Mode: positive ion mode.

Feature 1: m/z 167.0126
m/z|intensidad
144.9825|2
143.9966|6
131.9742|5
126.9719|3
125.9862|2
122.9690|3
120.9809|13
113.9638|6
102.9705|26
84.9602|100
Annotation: Likely inorganic or metal-containing ion. It comes off at 671 s.

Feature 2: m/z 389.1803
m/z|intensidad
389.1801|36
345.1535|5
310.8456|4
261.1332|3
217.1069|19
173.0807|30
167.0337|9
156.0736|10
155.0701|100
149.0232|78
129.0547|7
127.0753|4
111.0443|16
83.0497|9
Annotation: Tentatively 1,4,7,14,17-pentaoxacyclotricosane-8,13,18,23-tetrone, O=C1CCCCC(=O)OCCOC(=O)CCCCC(=O)OCCOCCO1 (C18H28O9, [M+H]+). It comes off at 669 s.
Chance of each structure for C18H28O9 [M+H]+: 1,4,7,14,17-pentaoxacyclotricosane-8,13,18,23-tetrone, O=C1CCCCC(=O)OCCOC(=O)CCCCC(=O)OCCOCCO1 65%; none of these 35%
Peak assignments: m/z 83.0497 C5H7O+; m/z 111.0443 C6H7O2+; m/z 127.0753 C7H11O2+; m/z 129.0547 C6H9O3+; m/z 149.0232 C8H5O3+; m/z 155.0701 C8H11O3+; m/z 167.0337 C8H7O4+; m/z 173.0807 C8H13O4+; m/z 217.1069 C10H17O5+; m/z 345.1535 C16H25O8+; m/z 389.1801 C18H29O9+ (precursor)

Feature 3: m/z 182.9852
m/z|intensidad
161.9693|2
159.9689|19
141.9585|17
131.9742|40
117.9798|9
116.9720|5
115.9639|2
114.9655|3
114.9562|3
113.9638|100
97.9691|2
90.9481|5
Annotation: Likely inorganic or metal-containing ion. It comes off at 666 s.

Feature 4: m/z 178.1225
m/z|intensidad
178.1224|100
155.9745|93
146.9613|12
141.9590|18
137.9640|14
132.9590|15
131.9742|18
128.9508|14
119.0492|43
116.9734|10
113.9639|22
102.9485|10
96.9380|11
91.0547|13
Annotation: Tentative composition C11H16NO+. Some main peaks are unassigned, so the spectrum may be mixed. It comes off at 671 s.

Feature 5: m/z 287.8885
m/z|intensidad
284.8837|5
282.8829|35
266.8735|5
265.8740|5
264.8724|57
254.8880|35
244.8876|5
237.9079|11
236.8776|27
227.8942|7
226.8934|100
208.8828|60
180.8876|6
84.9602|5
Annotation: Likely inorganic or metal-containing ion. It comes off at 667 s.

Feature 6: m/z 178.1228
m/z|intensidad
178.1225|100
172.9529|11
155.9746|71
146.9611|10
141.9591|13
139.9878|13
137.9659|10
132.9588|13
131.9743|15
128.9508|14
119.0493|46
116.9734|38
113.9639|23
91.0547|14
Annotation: Tentative composition C11H16NO+. Some main peaks are unassigned, so the spectrum may be mixed. It comes off at 665 s.

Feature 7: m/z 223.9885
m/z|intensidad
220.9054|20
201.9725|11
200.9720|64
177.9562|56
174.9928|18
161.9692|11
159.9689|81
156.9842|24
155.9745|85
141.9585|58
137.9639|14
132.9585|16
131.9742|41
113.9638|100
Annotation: Likely inorganic or metal-containing ion. It comes off at 668 s.

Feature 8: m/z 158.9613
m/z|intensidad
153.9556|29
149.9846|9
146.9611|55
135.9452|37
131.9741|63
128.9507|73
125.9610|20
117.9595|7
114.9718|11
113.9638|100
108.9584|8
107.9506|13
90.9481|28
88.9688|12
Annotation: Likely inorganic or metal-containing ion. It comes off at 669 s.

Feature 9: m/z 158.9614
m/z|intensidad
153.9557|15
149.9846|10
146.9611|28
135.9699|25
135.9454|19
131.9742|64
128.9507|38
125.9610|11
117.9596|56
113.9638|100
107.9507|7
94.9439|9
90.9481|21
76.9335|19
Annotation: Likely inorganic or metal-containing ion. It comes off at 663 s.

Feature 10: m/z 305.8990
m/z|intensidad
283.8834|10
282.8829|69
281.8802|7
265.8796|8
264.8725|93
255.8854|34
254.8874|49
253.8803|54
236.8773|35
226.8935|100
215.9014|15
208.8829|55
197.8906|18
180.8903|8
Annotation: Likely inorganic or metal-containing ion. It comes off at 669 s.

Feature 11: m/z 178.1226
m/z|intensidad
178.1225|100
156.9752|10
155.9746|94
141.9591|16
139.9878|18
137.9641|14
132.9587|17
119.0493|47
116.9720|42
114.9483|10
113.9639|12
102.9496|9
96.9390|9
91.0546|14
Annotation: Tentative composition C11H16NO+. Some main peaks are unassigned, so the spectrum may be mixed. It comes off at 659 s.

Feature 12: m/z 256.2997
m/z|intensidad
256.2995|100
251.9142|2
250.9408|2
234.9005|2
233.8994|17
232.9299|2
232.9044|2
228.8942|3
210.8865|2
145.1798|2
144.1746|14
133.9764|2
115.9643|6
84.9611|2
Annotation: The ion is C17H38N+. This scan alone may not settle the call. It comes off at 659 s.

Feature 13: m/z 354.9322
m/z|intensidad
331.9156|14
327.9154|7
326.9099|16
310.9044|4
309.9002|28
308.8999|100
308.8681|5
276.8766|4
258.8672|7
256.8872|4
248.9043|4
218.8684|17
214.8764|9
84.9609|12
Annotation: Likely inorganic or metal-containing ion. It comes off at 667 s.

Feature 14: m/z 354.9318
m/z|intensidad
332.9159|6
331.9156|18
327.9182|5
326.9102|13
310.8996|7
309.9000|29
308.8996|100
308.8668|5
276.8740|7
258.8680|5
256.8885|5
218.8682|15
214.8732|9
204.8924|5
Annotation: Likely inorganic or metal-containing ion. It comes off at 660 s.

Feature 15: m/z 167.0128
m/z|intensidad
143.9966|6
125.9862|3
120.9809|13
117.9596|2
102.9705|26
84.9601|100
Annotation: Likely inorganic or metal-containing ion. It comes off at 665 s.

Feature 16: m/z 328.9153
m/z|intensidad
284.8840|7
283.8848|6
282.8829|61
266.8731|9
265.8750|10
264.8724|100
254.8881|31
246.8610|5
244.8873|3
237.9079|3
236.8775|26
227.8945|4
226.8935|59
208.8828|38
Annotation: Likely inorganic or metal-containing ion. It comes off at 667 s.

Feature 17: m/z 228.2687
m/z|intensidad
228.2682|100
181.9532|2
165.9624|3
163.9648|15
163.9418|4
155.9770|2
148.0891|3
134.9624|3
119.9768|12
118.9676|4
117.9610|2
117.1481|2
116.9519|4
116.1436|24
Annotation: Tentative composition C15H34N+. This scan alone may not settle the call. It comes off at 659 s.

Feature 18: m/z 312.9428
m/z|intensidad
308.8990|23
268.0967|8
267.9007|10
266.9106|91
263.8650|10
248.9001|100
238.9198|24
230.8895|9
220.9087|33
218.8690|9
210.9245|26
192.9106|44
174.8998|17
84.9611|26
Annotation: Likely inorganic or metal-containing ion. It comes off at 671 s.

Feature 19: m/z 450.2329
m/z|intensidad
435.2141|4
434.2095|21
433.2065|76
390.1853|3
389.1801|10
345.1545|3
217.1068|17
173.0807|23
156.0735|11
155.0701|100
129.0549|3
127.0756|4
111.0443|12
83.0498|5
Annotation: [M+NH4]+ of C20H32O10, probably 1,4,7,14,17,20-hexaoxacyclohexacosane-8,13,21,26-tetrone, O=C1CCCCC(=O)OCCOCCOC(=O)CCCCC(=O)OCCOCCO1. It comes off at 660 s.
Chance of each structure for C20H32O10 [M+NH4]+: 1,4,7,14,17,20-hexaoxacyclohexacosane-8,13,21,26-tetrone, O=C1CCCCC(=O)OCCOCCOC(=O)CCCCC(=O)OCCOCCO1 74%; none of these 26%
Peak assignments: m/z 83.0498 C5H7O+; m/z 111.0443 C6H7O2+; m/z 127.0756 C7H11O2+; m/z 155.0701 C8H11O3+; m/z 173.0807 C8H13O4+; m/z 217.1068 C10H17O5+; m/z 389.1801 C18H29O9+; m/z 433.2065 C20H33O10+

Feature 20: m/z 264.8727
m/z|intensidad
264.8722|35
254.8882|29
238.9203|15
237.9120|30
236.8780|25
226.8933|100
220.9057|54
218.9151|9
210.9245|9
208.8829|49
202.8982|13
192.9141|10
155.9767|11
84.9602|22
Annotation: Likely inorganic or metal-containing ion. It comes off at 668 s.

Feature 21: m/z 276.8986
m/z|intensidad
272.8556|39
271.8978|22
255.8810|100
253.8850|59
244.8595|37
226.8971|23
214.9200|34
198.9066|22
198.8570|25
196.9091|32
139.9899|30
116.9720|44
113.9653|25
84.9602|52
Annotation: Likely inorganic or metal-containing ion. This scan alone may not settle the call. It comes off at 661 s.

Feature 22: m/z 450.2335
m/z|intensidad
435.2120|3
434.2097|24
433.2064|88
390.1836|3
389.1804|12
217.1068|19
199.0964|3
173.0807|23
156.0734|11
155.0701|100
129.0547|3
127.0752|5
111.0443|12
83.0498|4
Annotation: [M+NH4]+ of C20H32O10, probably 1,4,7,14,17,20-hexaoxacyclohexacosane-8,13,21,26-tetrone, O=C1CCCCC(=O)OCCOCCOC(=O)CCCCC(=O)OCCOCCO1. It comes off at 666 s.
Chance of each structure for C20H32O10 [M+NH4]+: 1,4,7,14,17,20-hexaoxacyclohexacosane-8,13,21,26-tetrone, O=C1CCCCC(=O)OCCOCCOC(=O)CCCCC(=O)OCCOCCO1 74%; none of these 26%
Peak assignments: m/z 111.0443 C6H7O2+; m/z 127.0752 C7H11O2+; m/z 155.0701 C8H11O3+; m/z 173.0807 C8H13O4+; m/z 217.1068 C10H17O5+; m/z 389.1804 C18H29O9+; m/z 433.2064 C20H33O10+

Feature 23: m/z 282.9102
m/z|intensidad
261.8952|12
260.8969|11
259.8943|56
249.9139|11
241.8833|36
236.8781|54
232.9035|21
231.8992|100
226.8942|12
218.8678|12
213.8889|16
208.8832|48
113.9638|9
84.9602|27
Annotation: Likely inorganic or metal-containing ion. It comes off at 665 s.

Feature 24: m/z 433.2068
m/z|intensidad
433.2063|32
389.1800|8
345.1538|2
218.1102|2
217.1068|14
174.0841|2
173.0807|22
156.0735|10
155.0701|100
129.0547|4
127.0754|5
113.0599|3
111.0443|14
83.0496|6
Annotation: Tentatively 1,4,7,14,17,20-hexaoxacyclohexacosane-8,13,21,26-tetrone, O=C1CCCCC(=O)OCCOCCOC(=O)CCCCC(=O)OCCOCCO1 (C20H32O10, [M+H]+). Class: Carboxylic acids and derivatives. It comes off at 668 s.
Chance of each structure for C20H32O10 [M+H]+: 1,4,7,14,17,20-hexaoxacyclohexacosane-8,13,21,26-tetrone, O=C1CCCCC(=O)OCCOCCOC(=O)CCCCC(=O)OCCOCCO1 67%; none of these 33%
Peak assignments: m/z 83.0496 C5H7O+; m/z 111.0443 C6H7O2+; m/z 127.0754 C7H11O2+; m/z 129.0547 C6H9O3+; m/z 155.0701 C8H11O3+; m/z 173.0807 C8H13O4+; m/z 217.1068 C10H17O5+; m/z 389.1800 C18H29O9+; m/z 433.2063 C20H33O10+ (precursor)

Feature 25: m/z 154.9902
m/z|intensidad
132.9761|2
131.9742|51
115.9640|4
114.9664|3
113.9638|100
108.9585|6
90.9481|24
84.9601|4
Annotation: Likely inorganic or metal-containing ion. It comes off at 667 s.

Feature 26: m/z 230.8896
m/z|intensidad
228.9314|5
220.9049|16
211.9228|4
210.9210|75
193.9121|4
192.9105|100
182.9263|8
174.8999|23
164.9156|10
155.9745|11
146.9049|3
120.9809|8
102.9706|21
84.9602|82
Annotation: Likely inorganic or metal-containing ion. It comes off at 669 s.

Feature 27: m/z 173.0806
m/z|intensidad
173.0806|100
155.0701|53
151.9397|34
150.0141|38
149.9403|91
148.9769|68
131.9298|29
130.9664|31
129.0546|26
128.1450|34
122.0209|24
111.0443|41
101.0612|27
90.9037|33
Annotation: The ion is C8H13O4+. Possibly formed in the source. Some main peaks are unassigned, so the spectrum may be mixed. It comes off at 671 s.

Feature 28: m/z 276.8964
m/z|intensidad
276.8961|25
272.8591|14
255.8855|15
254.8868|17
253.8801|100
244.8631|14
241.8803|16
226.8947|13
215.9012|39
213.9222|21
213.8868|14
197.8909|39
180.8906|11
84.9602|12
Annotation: Likely inorganic or metal-containing ion. It comes off at 669 s.

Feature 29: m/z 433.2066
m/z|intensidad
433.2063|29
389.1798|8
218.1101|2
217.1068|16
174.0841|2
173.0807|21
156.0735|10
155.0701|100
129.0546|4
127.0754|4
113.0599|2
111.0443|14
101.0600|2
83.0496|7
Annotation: Tentatively 1,4,7,14,17,20-hexaoxacyclohexacosane-8,13,21,26-tetrone, O=C1CCCCC(=O)OCCOCCOC(=O)CCCCC(=O)OCCOCCO1 (C20H32O10, [M+H]+). Class: Carboxylic acids and derivatives. It comes off at 663 s.
Chance of each structure for C20H32O10 [M+H]+: 1,4,7,14,17,20-hexaoxacyclohexacosane-8,13,21,26-tetrone, O=C1CCCCC(=O)OCCOCCOC(=O)CCCCC(=O)OCCOCCO1 67%; none of these 33%
Peak assignments: m/z 83.0496 C5H7O+; m/z 111.0443 C6H7O2+; m/z 127.0754 C7H11O2+; m/z 129.0546 C6H9O3+; m/z 155.0701 C8H11O3+; m/z 173.0807 C8H13O4+; m/z 217.1068 C10H17O5+; m/z 389.1798 C18H29O9+; m/z 433.2063 C20H33O10+ (precursor)

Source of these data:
Instrument: Q Exactive
Preparation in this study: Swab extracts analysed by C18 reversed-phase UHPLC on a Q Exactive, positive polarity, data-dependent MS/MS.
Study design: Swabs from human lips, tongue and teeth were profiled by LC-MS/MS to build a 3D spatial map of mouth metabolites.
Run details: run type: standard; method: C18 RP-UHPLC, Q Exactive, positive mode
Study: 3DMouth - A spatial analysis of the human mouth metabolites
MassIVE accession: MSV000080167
